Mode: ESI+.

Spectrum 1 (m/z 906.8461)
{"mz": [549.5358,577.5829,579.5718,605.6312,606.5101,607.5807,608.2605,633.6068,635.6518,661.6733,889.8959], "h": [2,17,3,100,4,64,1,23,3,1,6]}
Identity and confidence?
Ion formula probably C57H112NO6+. It comes off at 1761 s.

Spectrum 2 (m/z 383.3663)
{"mz": [95.0852,97.1009,107.0854,109.1010,121.1010,123.1168,133.1011,135.1168,137.1324,147.1168,149.1324,161.1324,163.1480,175.1480,189.1638,201.1640,203.1794,215.1793,217.1951,229.1949,243.2106,247.2419,257.2262,261.2575,273.2575,287.2732,301.2888,383.3662], "h": [7,4,3,9,4,6,3,15,3,19,11,20,6,10,8,4,7,7,4,5,7,4,7,3,6,4,4,100], "label": ["C7H11+","C7H13+","C8H11+","C8H13+","C9H13+","C9H15+","C10H13+","C10H15+","C10H17+","C11H15+","C11H17+","C12H17+","C12H19+","C13H19+","C14H21+","C15H21+","C15H23+","C16H23+","C16H25+","C17H25+","C18H27+","C18H31+","C19H29+","C19H33+","C20H33+","C21H35+ loss of C7H12","C22H37+ loss of C6H10","C28H47+ precursor"]}
What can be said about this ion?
The ion is C28H47+. Confidence 1.00. It comes off at 1761 s.
Candidates, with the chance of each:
  Campesterol, CC(C)C(C)CCC(C)C1CCC2C3CC=C4CC(O)CCC4(C)C3CCC12C as [M+H-H2O]+: 30%
  6alpha-hydroxycampestanol, CC(C)C(C)CCC(C)C1CCC2C3CC(O)C4CC(O)CCC4(C)C3CCC12C as [M+H-2H2O]+: 4%
  something else: 66%

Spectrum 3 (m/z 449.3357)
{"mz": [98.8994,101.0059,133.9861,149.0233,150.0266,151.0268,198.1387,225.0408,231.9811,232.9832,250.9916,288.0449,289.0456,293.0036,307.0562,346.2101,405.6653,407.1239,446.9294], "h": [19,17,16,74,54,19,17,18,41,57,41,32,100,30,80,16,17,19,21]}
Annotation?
Ion formula probably C26H45N2O4+. This scan alone may not settle the call. It comes off at 1764 s.

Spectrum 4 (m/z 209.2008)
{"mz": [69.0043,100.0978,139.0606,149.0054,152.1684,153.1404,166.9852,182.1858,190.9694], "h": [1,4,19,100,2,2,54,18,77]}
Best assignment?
The ion is C13H25N2+. This scan alone may not settle the call. Much of the strong signal is not assigned to this ion. It comes off at 1769 s.

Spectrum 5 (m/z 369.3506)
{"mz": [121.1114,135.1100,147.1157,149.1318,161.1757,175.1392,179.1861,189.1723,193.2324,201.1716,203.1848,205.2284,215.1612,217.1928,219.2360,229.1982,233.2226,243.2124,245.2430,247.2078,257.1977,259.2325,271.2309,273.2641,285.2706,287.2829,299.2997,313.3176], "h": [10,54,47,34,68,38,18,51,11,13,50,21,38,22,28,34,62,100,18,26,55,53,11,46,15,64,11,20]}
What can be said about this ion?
Ion formula probably C27H45+. This scan alone may not settle the call. Much of the strong signal is not assigned to this ion. It comes off at 1772 s.

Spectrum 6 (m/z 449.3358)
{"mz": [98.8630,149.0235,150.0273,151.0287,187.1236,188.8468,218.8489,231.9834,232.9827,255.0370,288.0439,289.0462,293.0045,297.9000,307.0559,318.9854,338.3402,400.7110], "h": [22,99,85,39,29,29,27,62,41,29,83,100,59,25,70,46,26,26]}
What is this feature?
Ion formula probably C26H45N2O4+. This scan alone may not settle the call. It comes off at 1774 s.

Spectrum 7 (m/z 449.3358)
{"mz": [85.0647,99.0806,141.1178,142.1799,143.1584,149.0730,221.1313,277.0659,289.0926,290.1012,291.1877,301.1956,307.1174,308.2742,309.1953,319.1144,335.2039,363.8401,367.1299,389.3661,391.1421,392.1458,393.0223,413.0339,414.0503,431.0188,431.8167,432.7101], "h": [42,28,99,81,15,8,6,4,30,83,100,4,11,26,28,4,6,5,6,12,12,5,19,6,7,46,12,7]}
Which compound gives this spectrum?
Ion formula probably C26H45N2O4+. This scan alone may not settle the call. Much of the strong signal is not assigned to this ion. It comes off at 1775 s.

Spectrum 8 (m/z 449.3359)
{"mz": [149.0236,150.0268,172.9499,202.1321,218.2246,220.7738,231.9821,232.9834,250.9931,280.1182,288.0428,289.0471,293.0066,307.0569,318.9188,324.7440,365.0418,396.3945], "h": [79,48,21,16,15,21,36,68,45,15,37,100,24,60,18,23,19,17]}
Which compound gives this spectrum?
Ion formula probably C26H45N2O4+. This scan alone may not settle the call. It comes off at 1785 s.

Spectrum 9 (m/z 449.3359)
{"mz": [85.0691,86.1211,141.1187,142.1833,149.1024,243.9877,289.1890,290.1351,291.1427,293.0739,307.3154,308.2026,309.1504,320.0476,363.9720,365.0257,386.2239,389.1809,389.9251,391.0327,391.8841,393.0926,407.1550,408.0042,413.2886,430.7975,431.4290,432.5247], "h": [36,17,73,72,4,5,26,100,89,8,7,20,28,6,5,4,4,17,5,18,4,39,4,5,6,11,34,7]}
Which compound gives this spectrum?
Ion formula probably C26H45N2O4+. This scan alone may not settle the call. Much of the strong signal is not assigned to this ion. It comes off at 1785 s.

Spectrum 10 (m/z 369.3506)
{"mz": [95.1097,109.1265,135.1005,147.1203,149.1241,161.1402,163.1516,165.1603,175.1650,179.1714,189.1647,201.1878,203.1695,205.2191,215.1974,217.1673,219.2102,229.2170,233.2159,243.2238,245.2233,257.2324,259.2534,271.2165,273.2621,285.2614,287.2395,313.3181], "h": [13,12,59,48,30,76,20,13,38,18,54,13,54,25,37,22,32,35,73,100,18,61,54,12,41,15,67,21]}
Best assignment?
Ion formula probably C27H45+. This scan alone may not settle the call. Much of the strong signal is not assigned to this ion. It comes off at 1787 s.

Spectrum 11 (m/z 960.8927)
{"mz": [549.5852,575.5486,577.5223,603.5570,605.5593,631.5916,633.6279,659.6791,661.6389,662.3713,687.6780,689.6421,925.8116,943.8106], "h": [1,4,28,40,6,2,2,7,100,1,33,5,9,33], "label": ["","","","C36H75O6+","","","","","","","","C45H85O4+","",""]}
Identity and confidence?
Ion formula probably C61H118NO6+. Confidence 0.79. It comes off at 1797 s.

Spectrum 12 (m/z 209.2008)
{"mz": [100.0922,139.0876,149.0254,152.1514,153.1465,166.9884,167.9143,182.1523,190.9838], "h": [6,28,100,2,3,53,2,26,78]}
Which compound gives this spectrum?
The ion is C13H25N2+. This scan alone may not settle the call. Much of the strong signal is not assigned to this ion. It comes off at 1799 s.

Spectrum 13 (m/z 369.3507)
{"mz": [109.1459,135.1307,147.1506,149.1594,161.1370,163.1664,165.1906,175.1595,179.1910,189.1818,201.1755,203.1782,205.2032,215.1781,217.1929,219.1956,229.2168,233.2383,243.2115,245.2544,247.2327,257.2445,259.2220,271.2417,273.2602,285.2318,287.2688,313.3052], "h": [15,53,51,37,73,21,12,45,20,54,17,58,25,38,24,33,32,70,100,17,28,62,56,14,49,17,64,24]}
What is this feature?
Ion formula probably C27H45+. Much of the strong signal is not assigned to this ion. It comes off at 1800 s.

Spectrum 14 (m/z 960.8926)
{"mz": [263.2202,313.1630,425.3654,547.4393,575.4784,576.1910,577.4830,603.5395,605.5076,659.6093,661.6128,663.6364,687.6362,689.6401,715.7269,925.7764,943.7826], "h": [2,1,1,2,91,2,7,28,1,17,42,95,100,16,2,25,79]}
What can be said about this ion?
The ion is C61H118NO6+. It comes off at 1809 s.

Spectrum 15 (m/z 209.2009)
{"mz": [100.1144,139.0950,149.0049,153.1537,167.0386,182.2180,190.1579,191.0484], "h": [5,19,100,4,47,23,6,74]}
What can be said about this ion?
The ion is C13H25N2+. This scan alone may not settle the call. Much of the strong signal is not assigned to this ion. It comes off at 1810 s.

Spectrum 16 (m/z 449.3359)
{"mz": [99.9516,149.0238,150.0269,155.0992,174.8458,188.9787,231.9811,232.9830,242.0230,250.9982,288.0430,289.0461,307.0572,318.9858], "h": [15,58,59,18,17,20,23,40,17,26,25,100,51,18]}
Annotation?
Ion formula probably C26H45N2O4+. This scan alone may not settle the call. It comes off at 1812 s.

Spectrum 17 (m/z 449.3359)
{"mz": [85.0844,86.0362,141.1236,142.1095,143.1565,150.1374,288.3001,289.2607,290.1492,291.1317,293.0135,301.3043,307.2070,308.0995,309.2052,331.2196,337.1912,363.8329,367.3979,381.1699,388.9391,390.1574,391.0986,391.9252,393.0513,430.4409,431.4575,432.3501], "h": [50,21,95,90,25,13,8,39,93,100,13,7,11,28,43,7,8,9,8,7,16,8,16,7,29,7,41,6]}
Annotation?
Ion formula probably C26H45N2O4+. This scan alone may not settle the call. Much of the strong signal is not assigned to this ion. It comes off at 1813 s.

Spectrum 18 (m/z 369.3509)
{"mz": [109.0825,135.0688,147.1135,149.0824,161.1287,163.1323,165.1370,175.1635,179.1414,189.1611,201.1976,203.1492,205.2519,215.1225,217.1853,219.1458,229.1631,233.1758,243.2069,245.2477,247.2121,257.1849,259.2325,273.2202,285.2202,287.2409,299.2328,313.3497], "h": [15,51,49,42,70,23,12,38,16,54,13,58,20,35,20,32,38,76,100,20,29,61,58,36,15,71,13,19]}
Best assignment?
The ion is C27H45+. This scan alone may not settle the call. Much of the strong signal is not assigned to this ion. It comes off at 1816 s.

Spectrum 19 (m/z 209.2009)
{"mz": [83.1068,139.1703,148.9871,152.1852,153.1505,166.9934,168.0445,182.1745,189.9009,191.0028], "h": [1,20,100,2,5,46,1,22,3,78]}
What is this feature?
Reads as siloxane background ion. This scan alone may not settle the call. Confidence 0.93. It comes off at 1823 s.

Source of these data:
Source: Homo sapiens
Sample: material: plasma; extract: modified Folch chloroform/methanol; method: LC-MS positive mode, Orbitrap Velos, CSH column
Data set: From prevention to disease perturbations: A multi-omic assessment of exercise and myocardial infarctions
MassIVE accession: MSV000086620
